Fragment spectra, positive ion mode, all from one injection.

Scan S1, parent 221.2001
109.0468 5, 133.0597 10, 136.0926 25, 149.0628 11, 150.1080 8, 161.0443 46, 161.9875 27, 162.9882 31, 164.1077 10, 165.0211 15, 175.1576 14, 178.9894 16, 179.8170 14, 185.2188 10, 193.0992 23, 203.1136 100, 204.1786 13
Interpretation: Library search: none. Formula: undetermined. Neutral losses: C2H6O to 175.1576. tR 26.1 min.

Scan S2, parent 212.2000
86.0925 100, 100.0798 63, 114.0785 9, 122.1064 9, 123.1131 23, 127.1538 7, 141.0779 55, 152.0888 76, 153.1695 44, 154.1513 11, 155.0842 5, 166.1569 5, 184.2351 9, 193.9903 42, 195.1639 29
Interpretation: Best ion formula, uncertain: C13H26NO+. This scan alone may not settle the call. Much of the strong signal is not assigned to this ion. tR 26.1 min.

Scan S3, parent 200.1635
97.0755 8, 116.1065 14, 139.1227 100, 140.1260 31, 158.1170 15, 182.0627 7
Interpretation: Best ion formula, uncertain: C11H22NO2+. The call may need more than this one scan. tR 26.2 min.

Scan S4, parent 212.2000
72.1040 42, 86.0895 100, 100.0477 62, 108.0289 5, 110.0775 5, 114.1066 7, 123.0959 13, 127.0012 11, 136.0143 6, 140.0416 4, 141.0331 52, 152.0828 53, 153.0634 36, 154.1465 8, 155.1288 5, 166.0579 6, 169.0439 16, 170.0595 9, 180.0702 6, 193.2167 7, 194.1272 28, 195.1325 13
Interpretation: Best ion formula, uncertain: C13H26NO+. This scan alone may not settle the call. Much of the strong signal is not assigned to this ion. tR 26.3 min.

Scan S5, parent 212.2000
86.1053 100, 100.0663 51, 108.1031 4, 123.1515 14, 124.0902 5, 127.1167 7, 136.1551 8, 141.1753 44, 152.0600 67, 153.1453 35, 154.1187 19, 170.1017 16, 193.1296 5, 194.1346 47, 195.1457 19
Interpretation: Best ion formula, uncertain: C13H26NO+. Much of the strong signal is not assigned to this ion. tR 26.4 min.

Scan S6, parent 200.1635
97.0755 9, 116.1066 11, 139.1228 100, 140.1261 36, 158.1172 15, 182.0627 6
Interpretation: Best ion formula, uncertain: C11H22NO2+. The call may need more than this one scan. tR 26.5 min.

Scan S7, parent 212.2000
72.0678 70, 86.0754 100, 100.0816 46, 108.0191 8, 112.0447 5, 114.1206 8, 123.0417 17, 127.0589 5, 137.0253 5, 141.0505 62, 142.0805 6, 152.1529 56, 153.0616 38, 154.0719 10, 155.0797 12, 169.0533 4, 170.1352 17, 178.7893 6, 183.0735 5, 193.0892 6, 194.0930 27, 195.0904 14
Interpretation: Best ion formula, uncertain: C13H26NO+. Much of the strong signal is not assigned to this ion. tR 26.6 min.

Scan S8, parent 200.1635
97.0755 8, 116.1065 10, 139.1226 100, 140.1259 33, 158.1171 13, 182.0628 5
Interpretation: Best ion formula, uncertain: C11H22NO2+. The call may need more than this one scan. tR 26.6 min.

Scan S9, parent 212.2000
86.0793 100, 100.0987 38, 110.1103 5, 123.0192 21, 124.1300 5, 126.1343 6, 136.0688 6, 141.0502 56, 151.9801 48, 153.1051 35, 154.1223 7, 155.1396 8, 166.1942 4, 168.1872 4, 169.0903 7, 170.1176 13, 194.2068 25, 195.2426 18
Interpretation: Best ion formula, uncertain: C13H26NO+. Much of the strong signal is not assigned to this ion. tR 26.7 min.

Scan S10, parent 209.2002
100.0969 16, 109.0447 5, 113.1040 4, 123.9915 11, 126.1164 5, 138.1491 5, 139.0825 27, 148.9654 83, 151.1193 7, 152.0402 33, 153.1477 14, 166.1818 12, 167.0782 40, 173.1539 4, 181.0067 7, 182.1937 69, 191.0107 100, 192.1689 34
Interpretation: Best ion formula, uncertain: C13H25N2+. This scan alone may not settle the call. Much of the strong signal is not assigned to this ion. tR 26.9 min.

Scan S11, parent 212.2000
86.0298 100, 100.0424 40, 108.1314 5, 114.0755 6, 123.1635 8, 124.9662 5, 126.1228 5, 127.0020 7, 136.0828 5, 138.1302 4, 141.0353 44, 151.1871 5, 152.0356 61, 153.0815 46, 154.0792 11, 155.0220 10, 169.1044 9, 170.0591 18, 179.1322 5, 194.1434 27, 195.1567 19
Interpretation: Best ion formula, uncertain: C13H26NO+. Much of the strong signal is not assigned to this ion. tR 27.0 min.

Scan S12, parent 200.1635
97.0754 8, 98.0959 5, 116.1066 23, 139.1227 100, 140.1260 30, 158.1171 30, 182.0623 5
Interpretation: Best ion formula, uncertain: C11H22NO2+. The call may need more than this one scan. tR 27.1 min.

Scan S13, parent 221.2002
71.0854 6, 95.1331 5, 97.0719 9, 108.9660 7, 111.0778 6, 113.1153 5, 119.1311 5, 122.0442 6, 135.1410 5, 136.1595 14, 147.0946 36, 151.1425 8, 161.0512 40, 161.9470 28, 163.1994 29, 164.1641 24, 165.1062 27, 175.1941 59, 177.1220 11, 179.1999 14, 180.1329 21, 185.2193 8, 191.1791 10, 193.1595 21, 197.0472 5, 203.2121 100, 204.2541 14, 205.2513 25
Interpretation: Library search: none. Formula: undetermined. Neutral losses: CH2O2 to 175.1941. By mass alone: 71.0854 C5H11+. tR 27.2 min.

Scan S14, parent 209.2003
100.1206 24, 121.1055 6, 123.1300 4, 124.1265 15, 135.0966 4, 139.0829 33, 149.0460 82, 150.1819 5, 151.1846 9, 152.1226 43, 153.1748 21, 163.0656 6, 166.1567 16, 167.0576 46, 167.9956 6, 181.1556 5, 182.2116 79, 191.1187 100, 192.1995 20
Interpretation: Best ion formula, uncertain: C13H25N2+. This scan alone may not settle the call. Much of the strong signal is not assigned to this ion. tR 27.2 min.

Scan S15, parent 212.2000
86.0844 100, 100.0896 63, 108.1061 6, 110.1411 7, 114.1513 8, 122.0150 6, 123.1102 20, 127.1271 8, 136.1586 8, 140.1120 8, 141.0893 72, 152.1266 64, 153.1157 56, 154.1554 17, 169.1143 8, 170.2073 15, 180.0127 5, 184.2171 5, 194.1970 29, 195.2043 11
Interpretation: Best ion formula, uncertain: C13H26NO+. Much of the strong signal is not assigned to this ion. tR 27.2 min.

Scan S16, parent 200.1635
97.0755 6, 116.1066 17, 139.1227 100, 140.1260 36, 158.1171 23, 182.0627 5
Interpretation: Best ion formula, uncertain: C11H22NO2+. The call may need more than this one scan. tR 27.2 min.

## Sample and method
Acquired on: LTQ Velos ETD
Sample: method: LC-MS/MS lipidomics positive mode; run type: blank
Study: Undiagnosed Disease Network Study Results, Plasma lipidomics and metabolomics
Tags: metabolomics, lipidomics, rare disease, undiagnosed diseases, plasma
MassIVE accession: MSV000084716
